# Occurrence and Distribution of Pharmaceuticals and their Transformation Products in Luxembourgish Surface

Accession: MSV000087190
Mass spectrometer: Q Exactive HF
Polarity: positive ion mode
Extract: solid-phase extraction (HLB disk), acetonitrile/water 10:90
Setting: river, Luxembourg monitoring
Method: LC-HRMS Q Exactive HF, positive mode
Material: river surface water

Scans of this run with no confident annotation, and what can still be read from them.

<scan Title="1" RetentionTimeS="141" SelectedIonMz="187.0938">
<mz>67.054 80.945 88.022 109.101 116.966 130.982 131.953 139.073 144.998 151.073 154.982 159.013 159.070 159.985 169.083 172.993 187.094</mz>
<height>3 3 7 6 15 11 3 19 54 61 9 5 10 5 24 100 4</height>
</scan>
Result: Losses from the precursor: H2O to 169.083, 2 H2O to 151.073.

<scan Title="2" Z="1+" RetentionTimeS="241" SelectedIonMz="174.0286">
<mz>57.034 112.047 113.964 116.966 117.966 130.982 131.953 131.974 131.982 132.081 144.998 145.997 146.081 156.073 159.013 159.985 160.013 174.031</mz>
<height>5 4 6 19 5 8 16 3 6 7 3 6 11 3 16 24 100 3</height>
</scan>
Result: Not annotated.

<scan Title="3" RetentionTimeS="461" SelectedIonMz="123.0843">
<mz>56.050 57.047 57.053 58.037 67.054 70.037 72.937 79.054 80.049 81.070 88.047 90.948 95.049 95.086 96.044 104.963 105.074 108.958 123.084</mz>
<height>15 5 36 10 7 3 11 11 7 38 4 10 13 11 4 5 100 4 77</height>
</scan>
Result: Losses from the precursor: H2O to 105.074.

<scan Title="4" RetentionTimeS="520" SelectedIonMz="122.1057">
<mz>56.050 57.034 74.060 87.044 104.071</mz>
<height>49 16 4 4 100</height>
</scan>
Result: No confident match or formula.

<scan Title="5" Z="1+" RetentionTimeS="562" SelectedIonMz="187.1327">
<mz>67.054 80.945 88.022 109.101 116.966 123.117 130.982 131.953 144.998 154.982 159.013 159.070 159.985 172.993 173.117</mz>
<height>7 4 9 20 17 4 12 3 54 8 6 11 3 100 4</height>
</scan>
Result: Ion formula probably C10H19O3+. This spectrum alone may not be enough to confirm it. Much of the strong signal is not assigned to this ion.

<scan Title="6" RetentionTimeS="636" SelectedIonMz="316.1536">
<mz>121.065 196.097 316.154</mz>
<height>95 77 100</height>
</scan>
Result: Likely formula C18H21NO4 ([M+H]+, ion C18H22NO4+).
Peak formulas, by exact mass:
  121.065 = C8H9O+
  196.097 = C10H14NO3+
  316.154 = C18H22NO4+ (precursor)

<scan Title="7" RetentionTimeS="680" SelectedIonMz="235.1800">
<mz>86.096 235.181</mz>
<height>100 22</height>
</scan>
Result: Likely formula C14H22N2O ([M+H]+, ion C14H23N2O+).
Peak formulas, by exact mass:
  86.096 = C5H12N+
  235.181 = C14H23N2O+ (precursor)

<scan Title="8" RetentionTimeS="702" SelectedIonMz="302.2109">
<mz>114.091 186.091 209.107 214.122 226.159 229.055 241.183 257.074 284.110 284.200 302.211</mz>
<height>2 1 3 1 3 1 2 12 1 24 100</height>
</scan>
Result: Ion formula probably C19H28NO2+.
Peak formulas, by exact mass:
  114.091 = C6H12NO+
  214.122 = C14H16NO+ loss of C5H12O
  226.159 = C16H20N+ loss of C3H8O2
  284.200 = C19H26NO+ loss of H2O
  302.211 = C19H28NO2+ (precursor)
